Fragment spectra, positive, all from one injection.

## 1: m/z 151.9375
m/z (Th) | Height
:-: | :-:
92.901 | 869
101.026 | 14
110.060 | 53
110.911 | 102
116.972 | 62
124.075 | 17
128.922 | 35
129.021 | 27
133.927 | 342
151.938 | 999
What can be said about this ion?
Reads as inorganic or metal-containing ion. (p = 0.80). RT 27 s.

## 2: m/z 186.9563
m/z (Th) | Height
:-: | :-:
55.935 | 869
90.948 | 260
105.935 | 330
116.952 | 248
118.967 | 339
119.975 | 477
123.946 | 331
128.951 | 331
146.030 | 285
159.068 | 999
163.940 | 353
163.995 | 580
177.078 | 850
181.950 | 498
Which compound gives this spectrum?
Probably not a sample metabolite as such: iron adduct ion, FeC4H5NO4+. (p = 0.91). RT 31 s.

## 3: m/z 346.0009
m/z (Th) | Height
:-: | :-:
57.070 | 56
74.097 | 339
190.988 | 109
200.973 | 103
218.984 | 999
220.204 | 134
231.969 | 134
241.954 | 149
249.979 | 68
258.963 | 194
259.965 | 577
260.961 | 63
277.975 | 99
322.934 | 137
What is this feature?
Reads as inorganic or metal-containing ion. (p = 0.80). RT 31 s.

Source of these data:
Source given for the study: environmental samples
Instrument: Q Exactive
Depth: 5m
Time: start (T0)
Method: LC-MS/MS positive mode, Q Exactive
Material: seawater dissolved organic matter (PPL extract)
Setting: shipboard incubation experiment
Data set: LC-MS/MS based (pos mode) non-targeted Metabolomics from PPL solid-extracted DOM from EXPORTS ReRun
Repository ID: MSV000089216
